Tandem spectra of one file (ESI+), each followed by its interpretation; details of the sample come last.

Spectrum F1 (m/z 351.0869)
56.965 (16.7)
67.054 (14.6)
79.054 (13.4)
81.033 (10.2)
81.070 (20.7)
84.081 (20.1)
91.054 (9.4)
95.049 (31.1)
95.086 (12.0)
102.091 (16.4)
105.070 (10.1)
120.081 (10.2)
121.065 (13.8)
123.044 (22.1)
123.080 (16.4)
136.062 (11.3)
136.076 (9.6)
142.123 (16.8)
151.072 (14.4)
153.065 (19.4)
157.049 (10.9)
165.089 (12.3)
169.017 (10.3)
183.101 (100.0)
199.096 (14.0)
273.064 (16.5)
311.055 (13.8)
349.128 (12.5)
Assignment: Small ions: 142.123 C8H16NO+, 121.065 C8H9O+, 120.081 C8H10N+, 105.070 C8H9+, 95.086 C7H11+, 91.054 C7H7+, 84.081 C5H10N+, 81.070 C6H9+, 79.054 C6H7+, 67.054 C5H7+. RT = 2.9 min

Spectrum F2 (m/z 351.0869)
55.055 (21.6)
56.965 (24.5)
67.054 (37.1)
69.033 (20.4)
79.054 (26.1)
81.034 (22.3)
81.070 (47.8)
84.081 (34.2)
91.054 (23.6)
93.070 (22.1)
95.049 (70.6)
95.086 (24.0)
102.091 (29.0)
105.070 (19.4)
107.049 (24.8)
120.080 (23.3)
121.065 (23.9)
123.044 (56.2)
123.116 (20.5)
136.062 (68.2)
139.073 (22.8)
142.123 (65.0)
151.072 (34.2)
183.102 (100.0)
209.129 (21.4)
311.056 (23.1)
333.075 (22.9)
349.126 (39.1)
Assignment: Mass differences fit H2O to 333.075. Small ions: 123.116 C9H15+, 120.080 C8H10N+, 105.070 C8H9+, 95.086 C7H11+, 93.070 C7H9+, 91.054 C7H7+, 84.081 C5H10N+, 81.070 C6H9+, 81.034 C5H5O+, 79.054 C6H7+, 67.054 C5H7+, 55.055 C4H7+. RT = 2.8 min

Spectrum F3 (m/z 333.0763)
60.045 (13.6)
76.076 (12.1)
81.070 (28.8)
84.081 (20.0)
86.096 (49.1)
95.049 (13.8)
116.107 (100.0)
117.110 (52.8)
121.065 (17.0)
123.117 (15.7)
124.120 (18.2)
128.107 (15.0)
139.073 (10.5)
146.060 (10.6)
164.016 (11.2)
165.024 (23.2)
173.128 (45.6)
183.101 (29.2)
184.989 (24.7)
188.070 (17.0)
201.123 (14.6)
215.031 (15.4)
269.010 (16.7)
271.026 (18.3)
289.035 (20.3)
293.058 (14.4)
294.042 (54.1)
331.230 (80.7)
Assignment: Small ions: 123.117 C9H15+, 86.096 C5H12N+, 84.081 C5H10N+, 81.070 C6H9+, 76.076 C3H10NO+, 60.045 C2H6NO+. RT = 2.8 min

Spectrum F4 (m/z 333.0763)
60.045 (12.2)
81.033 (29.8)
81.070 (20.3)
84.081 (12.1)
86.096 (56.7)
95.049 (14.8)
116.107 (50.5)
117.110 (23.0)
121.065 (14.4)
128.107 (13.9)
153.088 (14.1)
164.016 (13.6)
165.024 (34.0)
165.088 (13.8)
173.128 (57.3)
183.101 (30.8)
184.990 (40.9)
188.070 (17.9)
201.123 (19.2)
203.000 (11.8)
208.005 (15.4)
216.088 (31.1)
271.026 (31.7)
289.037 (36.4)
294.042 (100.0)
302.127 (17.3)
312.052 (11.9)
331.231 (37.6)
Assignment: Small ions: 86.096 C5H12N+, 84.081 C5H10N+, 81.070 C6H9+, 60.045 C2H6NO+. RT = 2.9 min

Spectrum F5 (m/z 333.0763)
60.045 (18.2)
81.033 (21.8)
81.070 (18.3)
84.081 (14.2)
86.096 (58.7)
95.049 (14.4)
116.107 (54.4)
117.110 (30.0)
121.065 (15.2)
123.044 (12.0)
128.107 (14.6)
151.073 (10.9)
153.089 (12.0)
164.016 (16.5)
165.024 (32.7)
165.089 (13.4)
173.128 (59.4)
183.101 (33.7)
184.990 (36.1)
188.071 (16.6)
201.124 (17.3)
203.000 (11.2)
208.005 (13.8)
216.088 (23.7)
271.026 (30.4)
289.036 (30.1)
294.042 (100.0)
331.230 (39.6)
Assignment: Small ions: 123.044 C7H7O2+, 86.096 C5H12N+, 84.081 C5H10N+, 81.070 C6H9+, 60.045 C2H6NO+. RT = 2.9 min

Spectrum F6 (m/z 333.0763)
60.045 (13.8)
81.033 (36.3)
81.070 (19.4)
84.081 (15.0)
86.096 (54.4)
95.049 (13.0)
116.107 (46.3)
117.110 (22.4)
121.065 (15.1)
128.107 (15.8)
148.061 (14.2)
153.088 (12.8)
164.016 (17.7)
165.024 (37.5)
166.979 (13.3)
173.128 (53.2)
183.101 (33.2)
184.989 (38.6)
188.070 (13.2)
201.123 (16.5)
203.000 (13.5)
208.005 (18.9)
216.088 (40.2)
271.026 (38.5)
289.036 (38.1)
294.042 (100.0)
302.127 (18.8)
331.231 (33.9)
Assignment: Small ions: 86.096 C5H12N+, 84.081 C5H10N+, 81.070 C6H9+, 60.045 C2H6NO+. RT = 2.9 min

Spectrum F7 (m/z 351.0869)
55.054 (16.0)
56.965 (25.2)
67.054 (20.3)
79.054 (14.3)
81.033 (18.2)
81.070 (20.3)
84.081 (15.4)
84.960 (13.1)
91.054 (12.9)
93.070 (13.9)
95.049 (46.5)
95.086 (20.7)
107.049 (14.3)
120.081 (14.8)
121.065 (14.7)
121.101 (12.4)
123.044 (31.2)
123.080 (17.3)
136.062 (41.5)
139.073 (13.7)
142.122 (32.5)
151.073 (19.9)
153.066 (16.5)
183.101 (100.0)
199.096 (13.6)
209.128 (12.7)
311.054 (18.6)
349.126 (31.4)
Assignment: Small ions: 123.044 C7H7O2+, 121.101 C9H13+, 120.081 C8H10N+, 107.049 C7H7O+, 95.086 C7H11+, 93.070 C7H9+, 91.054 C7H7+, 84.081 C5H10N+, 81.070 C6H9+, 79.054 C6H7+, 67.054 C5H7+, 55.054 C4H7+. RT = 2.9 min

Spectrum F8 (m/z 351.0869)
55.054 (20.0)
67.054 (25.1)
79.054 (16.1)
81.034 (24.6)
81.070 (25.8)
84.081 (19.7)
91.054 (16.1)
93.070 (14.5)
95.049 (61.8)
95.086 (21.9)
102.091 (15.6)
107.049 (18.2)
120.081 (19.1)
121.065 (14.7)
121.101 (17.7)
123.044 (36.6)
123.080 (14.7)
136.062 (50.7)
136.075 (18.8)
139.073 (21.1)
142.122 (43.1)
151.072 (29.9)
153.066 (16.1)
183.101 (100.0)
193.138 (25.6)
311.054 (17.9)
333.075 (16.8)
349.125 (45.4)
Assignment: Mass differences fit H2O to 333.075. Small ions: 121.101 C9H13+, 121.065 C8H9O+, 120.081 C8H10N+, 95.086 C7H11+, 93.070 C7H9+, 91.054 C7H7+, 84.081 C5H10N+, 81.070 C6H9+, 79.054 C6H7+, 67.054 C5H7+, 55.054 C4H7+. RT = 2.9 min

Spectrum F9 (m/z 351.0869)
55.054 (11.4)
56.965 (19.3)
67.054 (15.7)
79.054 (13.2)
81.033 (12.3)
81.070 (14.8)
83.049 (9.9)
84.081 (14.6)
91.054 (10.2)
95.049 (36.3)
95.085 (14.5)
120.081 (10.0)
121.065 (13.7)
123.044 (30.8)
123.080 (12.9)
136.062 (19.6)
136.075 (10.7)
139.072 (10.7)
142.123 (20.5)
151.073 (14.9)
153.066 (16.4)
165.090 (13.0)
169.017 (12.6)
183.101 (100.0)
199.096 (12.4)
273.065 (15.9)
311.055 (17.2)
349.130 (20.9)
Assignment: Small ions: 142.123 C8H16NO+, 121.065 C8H9O+, 120.081 C8H10N+, 95.085 C7H11+, 91.054 C7H7+, 84.081 C5H10N+, 81.070 C6H9+, 79.054 C6H7+, 67.054 C5H7+, 55.054 C4H7+. RT = 2.9 min

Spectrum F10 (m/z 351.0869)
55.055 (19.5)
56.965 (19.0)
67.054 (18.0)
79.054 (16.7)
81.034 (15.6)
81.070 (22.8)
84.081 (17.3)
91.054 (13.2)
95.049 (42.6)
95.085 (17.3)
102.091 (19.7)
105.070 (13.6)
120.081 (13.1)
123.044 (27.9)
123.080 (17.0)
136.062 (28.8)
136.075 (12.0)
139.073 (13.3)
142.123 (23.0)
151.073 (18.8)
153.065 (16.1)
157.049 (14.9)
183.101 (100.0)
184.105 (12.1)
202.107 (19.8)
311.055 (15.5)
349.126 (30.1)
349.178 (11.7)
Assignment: Small ions: 142.123 C8H16NO+, 120.081 C8H10N+, 105.070 C8H9+, 95.085 C7H11+, 91.054 C7H7+, 84.081 C5H10N+, 81.070 C6H9+, 79.054 C6H7+, 67.054 C5H7+, 55.055 C4H7+. RT = 2.9 min

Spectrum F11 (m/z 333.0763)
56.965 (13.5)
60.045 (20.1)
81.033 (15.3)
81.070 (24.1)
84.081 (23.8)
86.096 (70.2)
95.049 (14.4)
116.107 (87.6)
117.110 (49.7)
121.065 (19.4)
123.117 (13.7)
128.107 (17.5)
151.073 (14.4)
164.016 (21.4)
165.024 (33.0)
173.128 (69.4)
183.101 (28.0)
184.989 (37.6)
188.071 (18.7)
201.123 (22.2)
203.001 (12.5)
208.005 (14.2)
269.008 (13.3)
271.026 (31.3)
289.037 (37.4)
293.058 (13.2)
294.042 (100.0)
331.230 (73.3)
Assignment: Small ions: 123.117 C9H15+, 86.096 C5H12N+, 84.081 C5H10N+, 81.070 C6H9+, 60.045 C2H6NO+. RT = 2.9 min

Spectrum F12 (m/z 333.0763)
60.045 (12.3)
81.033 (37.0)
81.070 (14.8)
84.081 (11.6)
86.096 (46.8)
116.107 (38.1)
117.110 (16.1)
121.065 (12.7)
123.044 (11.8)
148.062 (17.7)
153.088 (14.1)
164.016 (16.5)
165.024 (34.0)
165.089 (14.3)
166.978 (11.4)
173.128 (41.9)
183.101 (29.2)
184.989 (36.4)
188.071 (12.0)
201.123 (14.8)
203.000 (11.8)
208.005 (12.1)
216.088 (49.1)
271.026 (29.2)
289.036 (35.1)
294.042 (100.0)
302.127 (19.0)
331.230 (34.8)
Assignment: Small ions: 86.096 C5H12N+, 84.081 C5H10N+, 81.070 C6H9+, 60.045 C2H6NO+. RT = 2.9 min

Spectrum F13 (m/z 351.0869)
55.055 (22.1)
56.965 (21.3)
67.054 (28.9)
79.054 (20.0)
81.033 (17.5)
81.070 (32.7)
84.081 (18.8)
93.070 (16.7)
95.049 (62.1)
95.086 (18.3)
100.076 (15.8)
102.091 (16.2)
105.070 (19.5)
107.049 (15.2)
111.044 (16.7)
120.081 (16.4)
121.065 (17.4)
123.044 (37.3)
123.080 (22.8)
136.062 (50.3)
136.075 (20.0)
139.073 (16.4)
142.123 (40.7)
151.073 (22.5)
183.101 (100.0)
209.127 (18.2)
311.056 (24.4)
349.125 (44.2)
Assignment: Small ions: 142.123 C8H16NO+, 120.081 C8H10N+, 111.044 C6H7O2+, 105.070 C8H9+, 102.091 C5H12NO+, 95.086 C7H11+, 93.070 C7H9+, 84.081 C5H10N+, 81.070 C6H9+, 79.054 C6H7+, 67.054 C5H7+, 55.055 C4H7+. RT = 2.9 min

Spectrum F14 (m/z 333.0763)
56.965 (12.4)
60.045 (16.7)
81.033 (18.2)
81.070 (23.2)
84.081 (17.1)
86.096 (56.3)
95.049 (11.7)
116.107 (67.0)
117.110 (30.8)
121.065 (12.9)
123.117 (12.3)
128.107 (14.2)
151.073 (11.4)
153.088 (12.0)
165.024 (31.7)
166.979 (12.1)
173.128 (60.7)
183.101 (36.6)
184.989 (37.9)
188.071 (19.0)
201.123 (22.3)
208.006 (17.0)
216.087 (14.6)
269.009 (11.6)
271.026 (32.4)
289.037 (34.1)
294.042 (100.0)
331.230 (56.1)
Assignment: Small ions: 123.117 C9H15+, 86.096 C5H12N+, 84.081 C5H10N+, 81.070 C6H9+, 60.045 C2H6NO+. RT = 2.9 min

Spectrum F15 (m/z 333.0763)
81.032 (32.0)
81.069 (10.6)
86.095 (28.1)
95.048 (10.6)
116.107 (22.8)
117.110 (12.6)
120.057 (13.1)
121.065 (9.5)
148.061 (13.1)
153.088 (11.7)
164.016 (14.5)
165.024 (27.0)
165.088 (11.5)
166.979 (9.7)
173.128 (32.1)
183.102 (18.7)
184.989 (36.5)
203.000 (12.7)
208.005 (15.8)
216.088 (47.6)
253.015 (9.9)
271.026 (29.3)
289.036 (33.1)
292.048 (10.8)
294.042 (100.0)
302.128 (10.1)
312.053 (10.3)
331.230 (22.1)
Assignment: Unknown. RT = 2.9 min

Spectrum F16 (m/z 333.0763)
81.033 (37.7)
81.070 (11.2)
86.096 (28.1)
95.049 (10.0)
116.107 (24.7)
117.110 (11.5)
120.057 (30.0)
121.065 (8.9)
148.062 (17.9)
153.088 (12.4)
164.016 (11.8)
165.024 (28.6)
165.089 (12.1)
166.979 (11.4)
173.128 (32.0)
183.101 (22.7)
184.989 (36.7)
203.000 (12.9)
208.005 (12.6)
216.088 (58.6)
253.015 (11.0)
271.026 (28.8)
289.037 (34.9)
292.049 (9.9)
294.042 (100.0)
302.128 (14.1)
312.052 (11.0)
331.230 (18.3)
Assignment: Small ions: 121.065 C8H9O+, 86.096 C5H12N+, 81.070 C6H9+. RT = 2.9 min

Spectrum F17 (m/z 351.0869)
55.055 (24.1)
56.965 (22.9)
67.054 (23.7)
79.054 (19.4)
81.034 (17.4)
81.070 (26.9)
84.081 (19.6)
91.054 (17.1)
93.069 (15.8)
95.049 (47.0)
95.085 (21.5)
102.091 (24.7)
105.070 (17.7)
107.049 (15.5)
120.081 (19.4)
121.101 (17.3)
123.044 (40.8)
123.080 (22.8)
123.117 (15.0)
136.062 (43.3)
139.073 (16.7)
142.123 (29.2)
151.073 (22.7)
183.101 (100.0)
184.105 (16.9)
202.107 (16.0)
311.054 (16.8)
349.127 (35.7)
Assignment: Small ions: 123.117 C9H15+, 121.101 C9H13+, 120.081 C8H10N+, 105.070 C8H9+, 95.085 C7H11+, 93.069 C7H9+, 91.054 C7H7+, 84.081 C5H10N+, 81.070 C6H9+, 79.054 C6H7+, 67.054 C5H7+, 55.055 C4H7+. RT = 2.9 min

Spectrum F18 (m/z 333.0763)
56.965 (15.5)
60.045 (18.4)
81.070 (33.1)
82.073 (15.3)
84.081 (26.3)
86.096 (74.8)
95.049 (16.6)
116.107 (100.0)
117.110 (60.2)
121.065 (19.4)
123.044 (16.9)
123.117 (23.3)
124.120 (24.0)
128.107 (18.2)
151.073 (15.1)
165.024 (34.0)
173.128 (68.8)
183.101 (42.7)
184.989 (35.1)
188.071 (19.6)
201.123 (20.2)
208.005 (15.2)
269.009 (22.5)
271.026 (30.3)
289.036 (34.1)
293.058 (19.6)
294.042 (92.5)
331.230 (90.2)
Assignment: Small ions: 123.117 C9H15+, 86.096 C5H12N+, 84.081 C5H10N+, 81.070 C6H9+, 60.045 C2H6NO+. RT = 2.9 min

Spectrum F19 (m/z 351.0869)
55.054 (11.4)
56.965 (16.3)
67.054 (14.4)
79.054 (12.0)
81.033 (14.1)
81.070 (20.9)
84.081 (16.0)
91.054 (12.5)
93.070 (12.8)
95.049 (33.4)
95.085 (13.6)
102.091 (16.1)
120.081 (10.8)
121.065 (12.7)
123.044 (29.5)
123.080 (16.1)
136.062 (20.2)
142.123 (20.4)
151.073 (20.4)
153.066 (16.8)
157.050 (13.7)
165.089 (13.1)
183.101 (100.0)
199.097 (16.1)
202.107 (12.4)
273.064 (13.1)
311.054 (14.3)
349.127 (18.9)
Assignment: Small ions: 142.123 C8H16NO+, 120.081 C8H10N+, 102.091 C5H12NO+, 95.085 C7H11+, 93.070 C7H9+, 91.054 C7H7+, 84.081 C5H10N+, 81.070 C6H9+, 79.054 C6H7+, 67.054 C5H7+, 55.054 C4H7+. RT = 2.9 min

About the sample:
Acquired on: Q Exactive
This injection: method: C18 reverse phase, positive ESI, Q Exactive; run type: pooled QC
Study: Chemical and Genetic Fungal Diversity
MassIVE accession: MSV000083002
